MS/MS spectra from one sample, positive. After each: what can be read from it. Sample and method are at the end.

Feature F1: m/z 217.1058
++++ above 70% of base peak:
155.070 [C8H11O3+]
+++ 30-70%:
199.097 [C10H15O4+] / 173.081 [C8H13O4+]
+ below 10%:
198.930 / 190.933 / 175.879 / 129.054 / 120.024 / 111.080 [C7H11O+] / 111.044 [C6H7O2+] / 83.086
-> Best ion formula, uncertain: C10H17O5+. The call may need more than this one scan. Estimated probability 0.68. Retention time: 991 s.
Ranked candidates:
bis(2-hydroxyethyl) hexanedioate, O=C(CCCCC(=O)OCCO)OCCO as [M+H-H2O]+: 0.09
Lactone G (AA-DEG), O=C1CCCCC(=O)OCCOCCO1 as [M+H]+: 0.09
6-[2-(2-hydroxyethoxy)ethoxy]-6-oxohexanoic acid, O=C(O)CCCCC(=O)OCCOCCO as [M+H-H2O]+: 0.06
other: 0.76

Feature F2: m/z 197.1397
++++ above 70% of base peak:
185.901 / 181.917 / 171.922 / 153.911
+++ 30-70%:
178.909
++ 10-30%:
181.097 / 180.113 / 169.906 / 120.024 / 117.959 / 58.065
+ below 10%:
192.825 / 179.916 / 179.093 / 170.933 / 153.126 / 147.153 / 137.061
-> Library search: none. No confident formula. Neutral losses: NH3 to 180.113. Retention time: 1074 s.

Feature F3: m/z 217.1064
++++ above 70% of base peak:
155.070 [C8H11O3+]
+++ 30-70%:
199.097 [C10H15O4+] / 173.081 [C8H13O4+]
+ below 10%:
198.930 / 189.066 / 175.879 / 120.024 / 111.080 [C7H11O+] / 111.044 [C6H7O2+] / 83.085
-> Best ion formula, uncertain: C10H17O5+. The call may need more than this one scan. Estimated probability 0.78. Retention time: 919 s.
Ranked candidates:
bis(2-hydroxyethyl) hexanedioate, O=C(CCCCC(=O)OCCO)OCCO as [M+H-H2O]+: 0.10
Lactone G (AA-DEG), O=C1CCCCC(=O)OCCOCCO1 as [M+H]+: 0.10
6-[2-(2-hydroxyethoxy)ethoxy]-6-oxohexanoic acid, O=C(O)CCCCC(=O)OCCOCCO as [M+H-H2O]+: 0.07
other: 0.73

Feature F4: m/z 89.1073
++++ above 70% of base peak:
72.081 [C4H10N+]
+++ 30-70%:
72.044
++ 10-30%:
82.997 / 58.065 [C3H8N+]
+ below 10%:
85.953 / 77.999
-> [M+H]+ of C4H12N2; best candidate, uncertain: Putrescine, NCCCCN. Likely class: Organonitrogen compounds. Estimated probability 0.59. Retention time: 1123 s.
Ranked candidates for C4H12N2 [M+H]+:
Putrescine, NCCCCN: 0.59
other: 0.41

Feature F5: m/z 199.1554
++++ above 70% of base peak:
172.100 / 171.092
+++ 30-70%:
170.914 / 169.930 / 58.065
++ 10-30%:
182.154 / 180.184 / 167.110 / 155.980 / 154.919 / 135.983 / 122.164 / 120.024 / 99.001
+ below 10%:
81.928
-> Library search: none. No confident formula. Retention time: 1116 s.

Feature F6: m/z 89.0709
++++ above 70% of base peak:
72.044 [C3H6NO+]
+++ 30-70%:
72.081
++ 10-30%:
70.065
+ below 10%:
71.049 / 65.012 / 58.065 / 52.939
-> C3H9N2O+; most likely C3H8N2O as [M+H]+. No structure assigned. Estimated probability 0.84. Retention time: 1057 s.
Ranked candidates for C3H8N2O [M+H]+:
1,1-Dimethylurea, CN(C)C(N)=O: 0.08
beta-alaninamide, NCCC(N)=O: 0.06
alaninamide, CC(N)C(N)=O: 0.04
other: 0.82

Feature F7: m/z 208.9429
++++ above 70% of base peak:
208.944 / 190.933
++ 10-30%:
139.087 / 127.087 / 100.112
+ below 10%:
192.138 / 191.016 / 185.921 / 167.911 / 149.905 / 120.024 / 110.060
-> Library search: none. No confident formula. Neutral losses: H2O to 190.933. Retention time: 1006 s.

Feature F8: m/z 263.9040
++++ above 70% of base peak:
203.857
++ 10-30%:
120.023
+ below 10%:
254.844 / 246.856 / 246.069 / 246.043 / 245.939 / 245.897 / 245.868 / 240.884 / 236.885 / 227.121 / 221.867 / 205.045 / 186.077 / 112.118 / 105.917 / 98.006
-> Reads as inorganic or metal-containing ion. Estimated probability 0.80. Retention time: 970 s.

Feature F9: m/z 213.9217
++++ above 70% of base peak:
195.912 [C5HCl3NO+]
+++ 30-70%:
213.923 [C5H3Cl3NO2+ (precursor)] / 158.027
++ 10-30%:
120.024
+ below 10%:
201.928 / 197.096 / 196.133 / 193.912 / 170.914 / 169.930 / 142.055 / 141.000 / 119.975 / 112.973 / 105.935 / 96.009 / 94.104 / 88.972
-> C5H3Cl3NO2+; most likely C5H2Cl3NO2 as [M+H]+. No structure assigned. Estimated probability 0.87. Retention time: 976 s.
Ranked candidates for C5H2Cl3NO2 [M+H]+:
3,4,5-trichloro-1H-pyrrole-2-carboxylic acid, O=C(O)c1[nH]c(Cl)c(Cl)c1Cl: 0.47
1,4,5-trichloropyrrole-2-carboxylic acid, O=C(O)c1cc(Cl)c(Cl)n1Cl: 0.04
O=C(O)c1c(Cl)[nH]c(Cl)c1Cl (in silico): 0.03
other: 0.46

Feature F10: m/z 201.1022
++++ above 70% of base peak:
201.102 [C12H13N2O+ (precursor)]
+++ 30-70%:
108.044 [C6H6NO+]
+ below 10%:
184.076 [C12H10NO+] / 94.065
-> [M+H]+ of C12H12N2O; a weak lead is 4,4`-Oxydianiline, Nc1ccc(Oc2ccc(N)cc2)cc1 or something close to it. Likely class: Benzene and substituted derivatives. Estimated probability 0.63. Retention time: 1095 s.
Ranked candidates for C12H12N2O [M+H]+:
4,4`-Oxydianiline, Nc1ccc(Oc2ccc(N)cc2)cc1: 0.30
other: 0.70

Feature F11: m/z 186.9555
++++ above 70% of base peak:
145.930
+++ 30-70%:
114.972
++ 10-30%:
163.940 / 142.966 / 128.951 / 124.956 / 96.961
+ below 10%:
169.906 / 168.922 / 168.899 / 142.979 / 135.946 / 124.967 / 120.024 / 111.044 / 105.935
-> Reads as inorganic or metal-containing ion. Estimated probability 0.80. Retention time: 878 s.

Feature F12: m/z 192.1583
++++ above 70% of base peak:
174.149 [C9H20NO2+]
+++ 30-70%:
192.159 [C9H22NO3+ (precursor)]
++ 10-30%:
156.138 [C9H18NO+]
+ below 10%:
116.107 / 98.096
-> [M+H]+ of C9H21NO3; a weak lead is Triisopropanolamine, CC(O)CN(CC(C)O)CC(C)O or something close to it. Estimated probability 0.61. Retention time: 1045 s.
Ranked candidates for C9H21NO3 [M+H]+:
Triisopropanolamine, CC(O)CN(CC(C)O)CC(C)O: 0.26
other: 0.74

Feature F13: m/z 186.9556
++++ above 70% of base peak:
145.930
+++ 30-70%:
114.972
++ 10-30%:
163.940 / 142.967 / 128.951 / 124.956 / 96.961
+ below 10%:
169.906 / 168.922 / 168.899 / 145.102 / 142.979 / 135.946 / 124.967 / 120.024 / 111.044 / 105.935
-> Reads as inorganic or metal-containing ion. Estimated probability 0.80. Retention time: 842 s.

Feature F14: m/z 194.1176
++++ above 70% of base peak:
135.044 [C8H7O2+]
++ 10-30%:
194.118 [C11H16NO2+ (precursor)] / 175.919
+ below 10%:
180.910 / 177.933 / 177.923 / 177.049 / 176.070 / 176.046 / 170.914 / 151.051 / 120.024 / 58.065
-> Best ion formula, uncertain: C11H16NO2+. Estimated probability 0.82. Retention time: 1085 s.

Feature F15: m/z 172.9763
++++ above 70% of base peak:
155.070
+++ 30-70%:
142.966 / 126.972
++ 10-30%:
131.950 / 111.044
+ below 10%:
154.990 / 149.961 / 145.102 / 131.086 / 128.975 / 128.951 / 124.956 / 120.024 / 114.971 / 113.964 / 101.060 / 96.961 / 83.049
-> Reads as iron adduct ion (FeC4H7NO3+). Estimated probability 0.94. Retention time: 1007 s.

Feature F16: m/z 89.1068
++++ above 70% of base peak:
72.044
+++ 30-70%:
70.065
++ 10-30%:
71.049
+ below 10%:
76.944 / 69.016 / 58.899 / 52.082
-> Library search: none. No confident formula. Retention time: 1048 s.

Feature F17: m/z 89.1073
++++ above 70% of base peak:
72.081 [C4H10N+]
+++ 30-70%:
72.044
++ 10-30%:
82.996 / 58.065 [C3H8N+]
+ below 10%:
78.015 / 77.999 / 62.004 / 54.910
-> [M+H]+ of C4H12N2; best candidate, uncertain: Putrescine, NCCCCN. Likely class: Organonitrogen compounds. Estimated probability 0.59. Retention time: 1157 s.
Ranked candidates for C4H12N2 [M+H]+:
Putrescine, NCCCCN: 0.59
other: 0.41

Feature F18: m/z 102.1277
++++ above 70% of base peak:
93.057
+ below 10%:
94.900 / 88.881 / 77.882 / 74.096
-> Composition C6H16N+; not identified further. Much of the strong signal is not assigned to this ion. Retention time: 1097 s.

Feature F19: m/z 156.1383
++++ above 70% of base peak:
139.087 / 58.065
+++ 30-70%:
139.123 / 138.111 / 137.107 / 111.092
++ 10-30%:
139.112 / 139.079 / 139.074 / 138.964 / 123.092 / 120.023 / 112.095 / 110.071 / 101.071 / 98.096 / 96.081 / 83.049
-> [M+H]+ of C9H17NO; best candidate, uncertain: Triacetonamine, CC1(C)CC(=O)CC(C)(C)N1. Much of the strong signal is not assigned to this ion. Retention time: 1079 s.

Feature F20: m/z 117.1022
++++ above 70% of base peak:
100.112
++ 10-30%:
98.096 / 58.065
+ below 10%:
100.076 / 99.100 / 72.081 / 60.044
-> C5H13N2O+; most likely C5H12N2O as [M+H]+. No structure assigned. Much of the strong signal is not assigned to this ion. Retention time: 1055 s.

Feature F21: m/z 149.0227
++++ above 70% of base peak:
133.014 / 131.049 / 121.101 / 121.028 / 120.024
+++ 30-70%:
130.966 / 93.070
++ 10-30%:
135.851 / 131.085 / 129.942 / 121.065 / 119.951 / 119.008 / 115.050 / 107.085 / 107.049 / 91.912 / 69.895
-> Best ion formula, uncertain: C8H5O3+. The call may need more than this one scan. Much of the strong signal is not assigned to this ion. Retention time: 962 s.

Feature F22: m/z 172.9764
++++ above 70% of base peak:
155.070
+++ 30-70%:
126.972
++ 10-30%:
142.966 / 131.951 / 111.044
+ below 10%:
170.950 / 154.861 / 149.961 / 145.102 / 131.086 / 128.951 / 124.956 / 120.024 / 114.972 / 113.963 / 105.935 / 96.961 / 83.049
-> Reads as iron adduct ion (FeC4H7NO3+). Estimated probability 0.94. Retention time: 903 s.

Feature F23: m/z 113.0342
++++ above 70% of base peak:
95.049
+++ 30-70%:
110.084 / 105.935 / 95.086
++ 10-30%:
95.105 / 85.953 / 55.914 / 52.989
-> C4H5N2O2+; most likely C4H4N2O2 as [M+H]+. No structure assigned. Much of the strong signal is not assigned to this ion. Retention time: 954 s.

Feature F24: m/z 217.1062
++++ above 70% of base peak:
155.070 [C8H11O3+]
+++ 30-70%:
199.097 [C10H15O4+] / 173.081 [C8H13O4+]
+ below 10%:
198.931 / 175.879 / 172.923 / 129.055 / 120.024 / 111.081 [C7H11O+] / 111.044 [C6H7O2+] / 83.086
-> Best ion formula, uncertain: C10H17O5+. The call may need more than this one scan. Estimated probability 0.74. Retention time: 949 s.
Ranked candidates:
bis(2-hydroxyethyl) hexanedioate, O=C(CCCCC(=O)OCCO)OCCO as [M+H-H2O]+: 0.09
Lactone G (AA-DEG), O=C1CCCCC(=O)OCCOCCO1 as [M+H]+: 0.09
6-[2-(2-hydroxyethoxy)ethoxy]-6-oxohexanoic acid, O=C(O)CCCCC(=O)OCCOCCO as [M+H-H2O]+: 0.06
other: 0.76

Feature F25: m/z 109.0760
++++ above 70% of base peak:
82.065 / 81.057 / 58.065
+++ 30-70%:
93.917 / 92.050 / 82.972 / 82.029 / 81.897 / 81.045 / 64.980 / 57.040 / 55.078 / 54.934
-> C6H9N2+; most likely C6H8N2 as [M+H]+. No structure assigned. Retention time: 1104 s.

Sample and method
Source given for the study: environmental samples
Instrument: LTQ Orbitrap Velos Pro
Setting: Alex Branch stream
Health: hydraulic fracturing impacted
Material: stream water
Time: day 28
Treatment: DBNPA biocide
Microcosm type: abiotic
Data set: The impacts of the biocide 2-2-dibromo-3-nitrilopropionamide on microbial community structure and degradation potential in streams impacted by hydraulic fracturing activity
Tags: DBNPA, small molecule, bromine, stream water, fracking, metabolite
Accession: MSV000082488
